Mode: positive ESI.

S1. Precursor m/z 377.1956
peak_mz:135.081; ab:17
peak_mz:271.133; ab:18; id:C17H19O3+ (C4H10O3 lost)
peak_mz:285.149; ab:20; id:C18H21O3+ (C3H8O3 lost)
peak_mz:299.128; ab:18; id:C18H19O4+ (C3H10O2 lost)
peak_mz:299.164; ab:26; id:C19H23O3+ (C2H6O3 lost)
peak_mz:313.180; ab:22; id:C20H25O3+ (CH2O2 + H2O lost)
peak_mz:317.175; ab:17; id:C19H25O4+ (C2H4O2 lost)
peak_mz:327.159; ab:17; id:C20H23O4+ (CH6O2 lost)
peak_mz:331.191; ab:16; id:C20H27O4+ (CH2O2 lost)
peak_mz:341.175; ab:19; id:C21H25O4+ (2 H2O lost)
peak_mz:345.170; ab:27; id:C20H25O5+ (CH4O lost)
peak_mz:359.148; ab:26
peak_mz:359.186; ab:40; id:C21H27O5+ (H2O lost)
peak_mz:377.197; ab:100; id:C21H29O6+ (precursor)
Ion C21H29O6+, likely [M+H]+ of C21H28O6; structure open. Class: Prenol lipids. Observed at 437 s.

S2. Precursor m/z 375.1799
peak_mz:107.086; ab:12; id:C8H11+
peak_mz:109.065; ab:12; id:C7H9O+
peak_mz:119.086; ab:13; id:C9H11+
peak_mz:123.081; ab:13
peak_mz:269.154; ab:12; id:C18H21O2+ (C3H6O4 lost)
peak_mz:283.133; ab:12; id:C18H19O3+ (C3H8O3 lost)
peak_mz:297.148; ab:17; id:C19H21O3+ (C2H6O3 lost)
peak_mz:311.164; ab:14; id:C20H23O3+ (CH2O2 + H2O lost)
peak_mz:315.159; ab:16; id:C19H23O4+ (C2H4O2 lost)
peak_mz:329.175; ab:18; id:C20H25O4+ (CH2O2 lost)
peak_mz:343.154; ab:16; id:C20H23O5+ (CH4O lost)
peak_mz:357.169; ab:32
peak_mz:357.207; ab:20
peak_mz:375.179; ab:100; id:C21H27O6+ (precursor)
The ion is C21H27O6+. Observed at 437 s.

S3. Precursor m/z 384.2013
peak_mz:229.123; ab:34
peak_mz:243.138; ab:34; id:C16H19O2+ (C3H11NO5 lost)
peak_mz:271.133; ab:32; id:C17H19O3+ (C2H11NO4 lost)
peak_mz:289.144; ab:52; id:C17H21O4+ (C2H9NO3 lost)
peak_mz:303.159; ab:46; id:C18H23O4+ (CH7NO3 lost)
peak_mz:307.154; ab:36; id:C17H23O5+ (C2H7NO2 lost)
peak_mz:317.138; ab:48; id:C18H21O5+ (CH9NO2 lost)
peak_mz:321.170; ab:54; id:C18H25O5+ (CH5NO2 lost)
peak_mz:331.154; ab:43; id:C19H23O5+ (2 H2O + NH3 lost)
peak_mz:331.191; ab:48
peak_mz:335.149; ab:82; id:C18H23O6+ (CH7NO lost)
peak_mz:349.164; ab:100
peak_mz:349.202; ab:67
peak_mz:367.174; ab:64
Ion C19H30NO7+, likely [M+NH4]+ of C19H26O7; structure open. Observed at 438 s.

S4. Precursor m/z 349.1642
peak_mz:119.086; ab:20; id:C9H11+
peak_mz:135.080; ab:19
peak_mz:229.122; ab:22; id:C15H17O2+ (C4H8O4 lost)
peak_mz:243.138; ab:24; id:C16H19O2+ (C3H6O4 lost)
peak_mz:257.154; ab:19; id:C17H21O2+ (C2H4O4 lost)
peak_mz:271.133; ab:27; id:C17H19O3+ (C2H6O3 lost)
peak_mz:285.149; ab:21; id:C18H21O3+ (CH2O2 + H2O lost)
peak_mz:285.185; ab:28
peak_mz:289.144; ab:27; id:C17H21O4+ (C2H4O2 lost)
peak_mz:303.159; ab:25; id:C18H23O4+ (CH2O2 lost)
peak_mz:313.180; ab:22
peak_mz:331.154; ab:38; id:C19H23O5+ (H2O lost)
peak_mz:331.191; ab:44
peak_mz:349.163; ab:100; id:C19H25O6+ (precursor)
The ion is C19H25O6+. Observed at 439 s.

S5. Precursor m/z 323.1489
peak_mz:119.086; ab:53; id:C9H11+
peak_mz:123.081; ab:49
peak_mz:203.107; ab:78; id:C13H15O2+ (C4H8O4 lost)
peak_mz:217.122; ab:66; id:C14H17O2+ (C3H6O4 lost)
peak_mz:231.102; ab:80; id:C14H15O3+ (C3H8O3 lost)
peak_mz:231.138; ab:57; id:C15H19O2+ (C2H4O4 lost)
peak_mz:245.118; ab:87; id:C15H17O3+ (C2H6O3 lost)
peak_mz:245.154; ab:69; id:C16H21O2+ (CH2O4 lost)
peak_mz:259.170; ab:50
peak_mz:263.128; ab:68; id:C15H19O4+ (C2H4O2 lost)
peak_mz:291.123; ab:80; id:C16H19O5+ (CH4O lost)
peak_mz:305.139; ab:67; id:C17H21O5+ (H2O lost)
peak_mz:305.175; ab:86
peak_mz:323.148; ab:100; id:C17H23O6+ (precursor)
Ion C17H23O6+, likely [M+H]+ of C17H22O6; structure open. Observed at 442 s.

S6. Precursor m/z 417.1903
peak_mz:93.070; ab:24; id:C7H9+
peak_mz:107.086; ab:30; id:C8H11+
peak_mz:119.086; ab:32; id:C9H11+
peak_mz:123.081; ab:29
peak_mz:135.081; ab:69
peak_mz:145.101; ab:27
peak_mz:149.096; ab:23
peak_mz:161.096; ab:29
peak_mz:173.096; ab:42
peak_mz:209.117; ab:30; id:C12H17O3+
peak_mz:234.113; ab:100
peak_mz:341.175; ab:28; id:C21H25O4+ (C2H4O3 lost)
peak_mz:387.185; ab:29
peak_mz:401.196; ab:46
Ion C23H29O7+, likely [M+H]+ of C23H28O7; structure open. Observed at 443 s.

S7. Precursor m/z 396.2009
peak_mz:255.138; ab:27; id:C17H19O2+ (C3H11NO5 lost)
peak_mz:287.164; ab:26; id:C18H23O3+ (C2H7NO4 lost)
peak_mz:301.143; ab:47; id:C18H21O4+ (C2H9NO3 lost)
peak_mz:315.159; ab:42; id:C19H23O4+ (CH7NO3 lost)
peak_mz:319.154; ab:31; id:C18H23O5+ (C2H7NO2 lost)
peak_mz:329.138; ab:34; id:C19H21O5+ (CH9NO2 lost)
peak_mz:333.169; ab:52; id:C19H25O5+ (CH5NO2 lost)
peak_mz:343.153; ab:33
peak_mz:343.191; ab:35
peak_mz:347.149; ab:58; id:C19H23O6+ (CH7NO lost)
peak_mz:347.186; ab:26
peak_mz:361.164; ab:100
peak_mz:361.202; ab:53
peak_mz:379.175; ab:80; id:C20H27O7+ (NH3 lost)
Ion C20H30NO7+, likely [M+NH4]+ of C20H26O7; structure open. Observed at 444 s.

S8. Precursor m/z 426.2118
peak_mz:95.086; ab:37; id:C7H11+
peak_mz:109.065; ab:41; id:C7H9O+
peak_mz:119.086; ab:36; id:C9H11+
peak_mz:123.081; ab:38
peak_mz:135.081; ab:38
peak_mz:315.159; ab:46; id:C19H23O4+ (C2H9NO4 lost)
peak_mz:333.169; ab:61; id:C19H25O5+ (C2H7NO3 lost)
peak_mz:343.154; ab:40; id:C20H23O5+ (CH9NO3 lost)
peak_mz:347.185; ab:42; id:C20H27O5+ (CH5NO3 lost)
peak_mz:361.164; ab:79; id:C20H25O6+ (CH7NO2 lost)
peak_mz:375.179; ab:55
peak_mz:379.137; ab:48
peak_mz:379.176; ab:77; id:C20H27O7+ (CH5NO lost)
peak_mz:393.190; ab:100
Tentative composition C21H32NO8+. Observed at 445 s.

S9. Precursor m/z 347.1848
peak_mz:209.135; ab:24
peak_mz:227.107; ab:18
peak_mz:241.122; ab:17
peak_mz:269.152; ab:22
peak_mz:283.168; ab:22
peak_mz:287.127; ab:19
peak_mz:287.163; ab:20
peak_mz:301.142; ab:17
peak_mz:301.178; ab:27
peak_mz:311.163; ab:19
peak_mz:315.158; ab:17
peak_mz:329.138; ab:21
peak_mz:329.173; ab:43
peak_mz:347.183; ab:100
Formula: undetermined. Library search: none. Observed at 452 s.

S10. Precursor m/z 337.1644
peak_mz:145.101; ab:36
peak_mz:171.117; ab:37; id:C13H15+ (C5H10O6 lost)
peak_mz:217.122; ab:39; id:C14H17O2+ (C4H8O4 lost)
peak_mz:231.138; ab:45; id:C15H19O2+ (C3H6O4 lost)
peak_mz:245.117; ab:42; id:C15H17O3+ (C3H8O3 lost)
peak_mz:259.133; ab:50; id:C16H19O3+ (C2H6O3 lost)
peak_mz:273.149; ab:36; id:C17H21O3+ (CH2O2 + H2O lost)
peak_mz:277.144; ab:38; id:C16H21O4+ (C2H4O2 lost)
peak_mz:287.164; ab:37
peak_mz:301.180; ab:37
peak_mz:305.138; ab:42; id:C17H21O5+ (CH4O lost)
peak_mz:319.154; ab:53; id:C18H23O5+ (H2O lost)
peak_mz:319.190; ab:53
peak_mz:337.163; ab:100; id:C18H25O6+ (precursor)
Ion C18H25O6+, likely [M+H]+ of C18H24O6; structure open. Observed at 453 s.

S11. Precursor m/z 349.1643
peak_mz:119.086; ab:23; id:C9H11+
peak_mz:229.122; ab:28; id:C15H17O2+ (C4H8O4 lost)
peak_mz:243.138; ab:27; id:C16H19O2+ (C3H6O4 lost)
peak_mz:257.154; ab:23; id:C17H21O2+ (C2H4O4 lost)
peak_mz:271.133; ab:33; id:C17H19O3+ (C2H6O3 lost)
peak_mz:271.169; ab:23; id:C18H23O2+ (CH2O4 lost)
peak_mz:285.185; ab:37
peak_mz:289.143; ab:28; id:C17H21O4+ (C2H4O2 lost)
peak_mz:303.159; ab:24; id:C18H23O4+ (CH2O2 lost)
peak_mz:313.180; ab:29
peak_mz:317.138; ab:28; id:C18H21O5+ (CH4O lost)
peak_mz:331.153; ab:37
peak_mz:331.190; ab:51
peak_mz:349.163; ab:100; id:C19H25O6+ (precursor)
The ion is C19H25O6+. Observed at 458 s.

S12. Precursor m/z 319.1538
peak_mz:135.080; ab:25
peak_mz:161.096; ab:26
peak_mz:199.112; ab:20; id:C14H15O+ (C4H8O4 lost)
peak_mz:213.127; ab:23; id:C15H17O+ (C3H6O4 lost)
peak_mz:241.122; ab:26; id:C16H17O2+ (C2H6O3 lost)
peak_mz:255.174; ab:23
peak_mz:259.133; ab:31; id:C16H19O3+ (C2H4O2 lost)
peak_mz:259.169; ab:19
peak_mz:273.149; ab:26; id:C17H21O3+ (CH2O2 lost)
peak_mz:273.185; ab:20
peak_mz:287.128; ab:20; id:C17H19O4+ (CH4O lost)
peak_mz:301.144; ab:33; id:C18H21O4+ (H2O lost)
peak_mz:301.180; ab:38
peak_mz:319.153; ab:100; id:C18H23O5+ (precursor)
The ion is C18H23O5+. Observed at 462 s.

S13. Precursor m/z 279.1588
peak_mz:145.101; ab:40
peak_mz:159.117; ab:49
peak_mz:173.096; ab:36
peak_mz:173.133; ab:52; id:C13H17+ (C3H6O4 lost)
peak_mz:187.112; ab:38
peak_mz:201.127; ab:65; id:C14H17O+ (C2H6O3 lost)
peak_mz:205.122; ab:36; id:C13H17O2+ (C3H6O2 lost)
peak_mz:219.102; ab:44; id:C13H15O3+ (C3H8O lost)
peak_mz:219.138; ab:76; id:C14H19O2+ (C2H4O2 lost)
peak_mz:229.122; ab:41; id:C15H17O2+ (CH6O2 lost)
peak_mz:233.153; ab:76; id:C15H21O2+ (CH2O2 lost)
peak_mz:247.133; ab:56; id:C15H19O3+ (CH4O lost)
peak_mz:261.149; ab:89; id:C16H21O3+ (H2O lost)
peak_mz:279.159; ab:100; id:C16H23O4+ (precursor)
Ion C16H23O4+, likely [M+H]+ of C16H22O4; structure open. Observed at 462 s.

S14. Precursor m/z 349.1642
peak_mz:229.122; ab:24; id:C15H17O2+ (C4H8O4 lost)
peak_mz:243.138; ab:27; id:C16H19O2+ (C3H6O4 lost)
peak_mz:257.154; ab:21; id:C17H21O2+ (C2H4O4 lost)
peak_mz:271.133; ab:28; id:C17H19O3+ (C2H6O3 lost)
peak_mz:271.169; ab:24; id:C18H23O2+ (CH2O4 lost)
peak_mz:285.185; ab:26
peak_mz:289.144; ab:25; id:C17H21O4+ (C2H4O2 lost)
peak_mz:303.159; ab:21; id:C18H23O4+ (CH2O2 lost)
peak_mz:303.196; ab:25
peak_mz:313.180; ab:25
peak_mz:317.139; ab:27; id:C18H21O5+ (CH4O lost)
peak_mz:331.154; ab:35; id:C19H23O5+ (H2O lost)
peak_mz:331.191; ab:48
peak_mz:349.163; ab:100; id:C19H25O6+ (precursor)
The ion is C19H25O6+. Observed at 464 s.

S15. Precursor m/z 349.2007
peak_mz:135.080; ab:34
peak_mz:229.122; ab:43; id:C15H17O2+ (C5H12O3 lost)
peak_mz:243.138; ab:42; id:C16H19O2+ (C4H10O3 lost)
peak_mz:271.133; ab:48; id:C17H19O3+ (C3H10O2 lost)
peak_mz:271.169; ab:38; id:C18H23O2+ (C2H6O3 lost)
peak_mz:285.185; ab:44; id:C19H25O2+ (CH2O2 + H2O lost)
peak_mz:289.143; ab:38; id:C17H21O4+ (C3H8O lost)
peak_mz:303.159; ab:37; id:C18H23O4+ (C2H6O lost)
peak_mz:303.196; ab:44; id:C19H27O3+ (CH2O2 lost)
peak_mz:313.180; ab:45; id:C20H25O3+ (2 H2O lost)
peak_mz:317.138; ab:40
peak_mz:331.154; ab:53
peak_mz:331.191; ab:77; id:C20H27O4+ (H2O lost)
peak_mz:349.201; ab:100; id:C20H29O5+ (precursor)
Ion C20H29O5+, likely [M+H]+ of C20H28O5; structure open. Observed at 467 s.
Chance of each structure for C20H28O5 [M+H]+: Tricholomalide A, C=C1COC2C3C(=O)CC(C(C)C)C3(C)CC3OC(=O)CC3(C)C12O 6%; CC(C)C12C=C3C(O)CC4C5(C)CCC(OC5=O)C4(C)C3(CC1)OO2 5%; none of these 89%

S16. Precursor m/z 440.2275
peak_mz:95.086; ab:41; id:C7H11+
peak_mz:107.086; ab:38; id:C8H11+
peak_mz:119.086; ab:39; id:C9H11+
peak_mz:135.081; ab:39
peak_mz:327.159; ab:49; id:C20H23O4+ (C2H11NO4 lost)
peak_mz:345.170; ab:63; id:C20H25O5+ (C2H9NO3 lost)
peak_mz:359.185; ab:47; id:C21H27O5+ (CH7NO3 lost)
peak_mz:373.164; ab:61; id:C21H25O6+ (CH9NO2 lost)
peak_mz:377.196; ab:46; id:C21H29O6+ (CH5NO2 lost)
peak_mz:387.179; ab:49
peak_mz:387.217; ab:45
peak_mz:391.175; ab:90; id:C21H27O7+ (CH7NO lost)
peak_mz:405.190; ab:100
peak_mz:423.204; ab:60
Ion C22H34NO8+, likely [M+NH4]+ of C22H30O8; structure open. Observed at 472 s.

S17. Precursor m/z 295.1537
peak_mz:119.086; ab:55; id:C9H11+ (C7H12O5 lost)
peak_mz:133.101; ab:50
peak_mz:161.096; ab:57
peak_mz:175.112; ab:73
peak_mz:189.127; ab:68; id:C13H17O+ (C3H6O4 lost)
peak_mz:203.107; ab:70; id:C13H15O2+ (C3H8O3 lost)
peak_mz:217.122; ab:99; id:C14H17O2+ (C2H6O3 lost)
peak_mz:231.138; ab:50; id:C15H19O2+ (CH2O2 + H2O lost)
peak_mz:235.133; ab:92; id:C14H19O3+ (C2H4O2 lost)
peak_mz:245.118; ab:49; id:C15H17O3+ (CH6O2 lost)
peak_mz:249.148; ab:73; id:C15H21O3+ (CH2O2 lost)
peak_mz:263.128; ab:85; id:C15H19O4+ (CH4O lost)
peak_mz:277.144; ab:100; id:C16H21O4+ (H2O lost)
peak_mz:295.154; ab:90; id:C16H23O5+ (precursor)
Ion C16H23O5+, likely [M+H]+ of C16H22O5; structure open. A better scan would help confirm this. Observed at 473 s.

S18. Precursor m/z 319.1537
peak_mz:157.101; ab:16
peak_mz:161.096; ab:18
peak_mz:185.096; ab:23; id:C13H13O+ (C5H10O4 lost)
peak_mz:199.112; ab:17; id:C14H15O+ (C4H8O4 lost)
peak_mz:213.127; ab:16; id:C15H17O+ (C3H6O4 lost)
peak_mz:241.122; ab:22; id:C16H17O2+ (C2H6O3 lost)
peak_mz:245.117; ab:16; id:C15H17O3+ (C3H6O2 lost)
peak_mz:259.133; ab:26; id:C16H19O3+ (C2H4O2 lost)
peak_mz:273.149; ab:19; id:C17H21O3+ (CH2O2 lost)
peak_mz:273.185; ab:17
peak_mz:287.128; ab:21; id:C17H19O4+ (CH4O lost)
peak_mz:301.143; ab:27; id:C18H21O4+ (H2O lost)
peak_mz:301.180; ab:29
peak_mz:319.153; ab:100; id:C18H23O5+ (precursor)
The ion is C18H23O5+. Observed at 479 s.

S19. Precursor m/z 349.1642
peak_mz:135.081; ab:28
peak_mz:229.122; ab:28; id:C15H17O2+ (C4H8O4 lost)
peak_mz:243.138; ab:29; id:C16H19O2+ (C3H6O4 lost)
peak_mz:271.133; ab:28; id:C17H19O3+ (C2H6O3 lost)
peak_mz:271.169; ab:32; id:C18H23O2+ (CH2O4 lost)
peak_mz:285.185; ab:32
peak_mz:289.144; ab:29; id:C17H21O4+ (C2H4O2 lost)
peak_mz:289.180; ab:28
peak_mz:313.180; ab:29
peak_mz:317.138; ab:27; id:C18H21O5+ (CH4O lost)
peak_mz:317.175; ab:38
peak_mz:331.154; ab:33; id:C19H23O5+ (H2O lost)
peak_mz:331.191; ab:52
peak_mz:349.163; ab:100; id:C19H25O6+ (precursor)
The ion is C19H25O6+. Observed at 483 s.
Chance of each structure for C19H24O6 [M+H]+: COC(=O)C1C2C3(CCC(O)C2(C)C(=O)O3)C2CCC3CC12CC3=O 8%; Eurycomalactone, CC1=CC(=O)C(O)C2(C)C1CC(=O)C1(C)C3C(=O)OC(C3C)C(O)C12 3%; none of these 89%

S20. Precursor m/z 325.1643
peak_mz:109.065; ab:38; id:C7H9O+
peak_mz:137.060; ab:78; id:C8H9O2+ (C9H16O4 lost)
peak_mz:145.101; ab:38
peak_mz:159.117; ab:37
peak_mz:167.070; ab:40; id:C9H11O3+ (C8H14O3 lost)
peak_mz:173.096; ab:37
peak_mz:187.112; ab:49
peak_mz:205.122; ab:61; id:C13H17O2+ (C4H8O4 lost)
peak_mz:215.107; ab:41; id:C14H15O2+ (C3H10O4 lost)
peak_mz:229.158; ab:38; id:C16H21O+ (CH4O5 lost)
peak_mz:233.117; ab:100; id:C14H17O3+ (C3H8O3 lost)
peak_mz:247.133; ab:48; id:C15H19O3+ (C2H6O3 lost)
peak_mz:275.128; ab:51; id:C16H19O4+ (CH6O2 lost)
peak_mz:293.138; ab:53; id:C16H21O5+ (CH4O lost)
Ion C17H25O6+, likely [M+H]+ of C17H24O6; structure open. Observed at 483 s.

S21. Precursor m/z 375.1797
peak_mz:119.086; ab:16; id:C9H11+
peak_mz:135.080; ab:15
peak_mz:173.096; ab:16
peak_mz:255.139; ab:14; id:C17H19O2+ (C4H8O4 lost)
peak_mz:297.149; ab:18; id:C19H21O3+ (C2H6O3 lost)
peak_mz:297.185; ab:14; id:C20H25O2+ (CH2O4 lost)
peak_mz:315.159; ab:17; id:C19H23O4+ (C2H4O2 lost)
peak_mz:329.175; ab:16; id:C20H25O4+ (CH2O2 lost)
peak_mz:339.196; ab:17
peak_mz:343.154; ab:17; id:C20H23O5+ (CH4O lost)
peak_mz:343.192; ab:15
peak_mz:357.169; ab:23; id:C21H25O5+ (H2O lost)
peak_mz:357.206; ab:31
peak_mz:375.179; ab:100; id:C21H27O6+ (precursor)
The ion is C21H27O6+. Observed at 485 s.

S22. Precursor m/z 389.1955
peak_mz:107.086; ab:15; id:C8H11+
peak_mz:119.086; ab:13; id:C9H11+
peak_mz:123.081; ab:13
peak_mz:133.101; ab:15
peak_mz:135.080; ab:17
peak_mz:283.169; ab:13; id:C19H23O2+ (C3H6O4 lost)
peak_mz:297.148; ab:16; id:C19H21O3+ (C3H8O3 lost)
peak_mz:311.164; ab:19; id:C20H23O3+ (C2H6O3 lost)
peak_mz:329.175; ab:16; id:C20H25O4+ (C2H4O2 lost)
peak_mz:343.190; ab:16; id:C21H27O4+ (CH2O2 lost)
peak_mz:357.169; ab:29
peak_mz:371.184; ab:26
peak_mz:371.223; ab:16
peak_mz:389.194; ab:100; id:C22H29O6+ (precursor)
The ion is C22H29O6+. Observed at 499 s.

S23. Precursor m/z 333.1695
peak_mz:119.086; ab:18; id:C9H11+
peak_mz:145.101; ab:19
peak_mz:213.127; ab:24; id:C15H17O+ (C4H8O4 lost)
peak_mz:227.143; ab:20; id:C16H19O+ (C3H6O4 lost)
peak_mz:241.122; ab:19; id:C16H17O2+ (C3H8O3 lost)
peak_mz:255.138; ab:27; id:C17H19O2+ (C2H6O3 lost)
peak_mz:269.190; ab:17
peak_mz:273.149; ab:32; id:C17H21O3+ (C2H4O2 lost)
peak_mz:287.165; ab:26; id:C18H23O3+ (CH2O2 lost)
peak_mz:287.201; ab:18
peak_mz:301.144; ab:27; id:C18H21O4+ (CH4O lost)
peak_mz:315.159; ab:36; id:C19H23O4+ (H2O lost)
peak_mz:315.196; ab:36
peak_mz:333.169; ab:100; id:C19H25O5+ (precursor)
The ion is C19H25O5+. Observed at 504 s.

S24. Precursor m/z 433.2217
peak_mz:81.070; ab:20; id:C6H9+
peak_mz:93.070; ab:20; id:C7H9+
peak_mz:95.086; ab:25; id:C7H11+
peak_mz:107.086; ab:27; id:C8H11+
peak_mz:109.065; ab:22; id:C7H9O+
peak_mz:119.086; ab:25; id:C9H11+
peak_mz:121.101; ab:23
peak_mz:123.081; ab:26
peak_mz:133.101; ab:25
peak_mz:135.081; ab:28
peak_mz:149.096; ab:24
peak_mz:415.204; ab:22
peak_mz:415.249; ab:21
peak_mz:433.220; ab:100; id:C24H33O7+ (precursor)
Ion C24H33O7+, likely [M+H]+ of C24H32O7; structure open. Observed at 508 s.

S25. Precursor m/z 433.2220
peak_mz:95.086; ab:24; id:C7H11+
peak_mz:107.086; ab:28; id:C8H11+
peak_mz:109.065; ab:24; id:C7H9O+
peak_mz:119.086; ab:20; id:C9H11+
peak_mz:121.101; ab:19
peak_mz:123.081; ab:24
peak_mz:133.101; ab:20
peak_mz:135.081; ab:25
peak_mz:145.101; ab:20
peak_mz:149.096; ab:21
peak_mz:161.096; ab:21
peak_mz:187.112; ab:21
peak_mz:415.207; ab:22
peak_mz:433.220; ab:100; id:C24H33O7+ (precursor)
Ion C24H33O7+, likely [M+H]+ of C24H32O7; structure open. Observed at 514 s.

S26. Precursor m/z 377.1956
peak_mz:83.050; ab:21; id:C5H7O+
peak_mz:95.086; ab:21; id:C7H11+
peak_mz:107.086; ab:27; id:C8H11+
peak_mz:119.086; ab:22; id:C9H11+
peak_mz:133.101; ab:20
peak_mz:135.081; ab:19
peak_mz:167.070; ab:29; id:C9H11O3+
peak_mz:285.148; ab:21; id:C18H21O3+ (C3H8O3 lost)
peak_mz:299.164; ab:31; id:C19H23O3+ (C2H6O3 lost)
peak_mz:317.175; ab:23; id:C19H25O4+ (C2H4O2 lost)
peak_mz:327.159; ab:25; id:C20H23O4+ (CH6O2 lost)
peak_mz:345.169; ab:29; id:C20H25O5+ (CH4O lost)
peak_mz:359.185; ab:39
peak_mz:377.195; ab:100; id:C21H29O6+ (precursor)
Ion C21H29O6+, likely [M+H]+ of C21H28O6; structure open. Observed at 515 s.

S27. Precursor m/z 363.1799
peak_mz:95.086; ab:20; id:C7H11+
peak_mz:133.101; ab:21
peak_mz:135.080; ab:19
peak_mz:243.138; ab:21; id:C16H19O2+ (C4H8O4 lost)
peak_mz:257.154; ab:21; id:C17H21O2+ (C3H6O4 lost)
peak_mz:271.133; ab:20; id:C17H19O3+ (C3H8O3 lost)
peak_mz:285.149; ab:26; id:C18H21O3+ (C2H6O3 lost)
peak_mz:285.185; ab:19; id:C19H25O2+ (CH2O4 lost)
peak_mz:303.160; ab:25; id:C18H23O4+ (C2H4O2 lost)
peak_mz:331.154; ab:25; id:C19H23O5+ (CH4O lost)
peak_mz:331.191; ab:22
peak_mz:345.170; ab:28; id:C20H25O5+ (H2O lost)
peak_mz:345.207; ab:26
peak_mz:363.179; ab:100; id:C20H27O6+ (precursor)
Ion C20H27O6+, likely [M+H]+ of C20H26O6; structure open. Observed at 530 s.

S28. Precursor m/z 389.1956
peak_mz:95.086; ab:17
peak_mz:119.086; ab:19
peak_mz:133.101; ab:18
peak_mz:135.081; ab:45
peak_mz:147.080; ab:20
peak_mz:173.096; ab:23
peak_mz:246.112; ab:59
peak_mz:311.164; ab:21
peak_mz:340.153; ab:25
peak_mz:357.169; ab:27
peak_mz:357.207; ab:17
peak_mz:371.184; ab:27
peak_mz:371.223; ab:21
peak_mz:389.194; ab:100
Mass differences fit CH4O to 357.169. Fragments with one fitting formula: 119.086 C9H11+, 95.086 C7H11+. Formula: undetermined. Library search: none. Observed at 532 s.

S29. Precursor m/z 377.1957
peak_mz:95.086; ab:22; id:C7H11+
peak_mz:107.086; ab:22; id:C8H11+
peak_mz:119.086; ab:27; id:C9H11+
peak_mz:133.101; ab:22
peak_mz:159.117; ab:23
peak_mz:167.070; ab:24; id:C9H11O3+
peak_mz:285.149; ab:23; id:C18H21O3+ (C3H8O3 lost)
peak_mz:299.164; ab:32; id:C19H23O3+ (C2H6O3 lost)
peak_mz:317.175; ab:27; id:C19H25O4+ (C2H4O2 lost)
peak_mz:327.159; ab:26; id:C20H23O4+ (CH6O2 lost)
peak_mz:345.170; ab:37; id:C20H25O5+ (CH4O lost)
peak_mz:359.185; ab:35
peak_mz:359.222; ab:23
peak_mz:377.194; ab:100; id:C21H29O6+ (precursor)
Ion C21H29O6+, likely [M+H]+ of C21H28O6; structure open. Class: Prenol lipids. Observed at 533 s.

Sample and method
Source given for the study: environmental samples
MS platform: Q Exactive
Preparation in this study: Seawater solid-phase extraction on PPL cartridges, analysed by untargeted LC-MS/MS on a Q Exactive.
Material: coastal sea water DOM
Extract: PPL solid-phase extraction
Title: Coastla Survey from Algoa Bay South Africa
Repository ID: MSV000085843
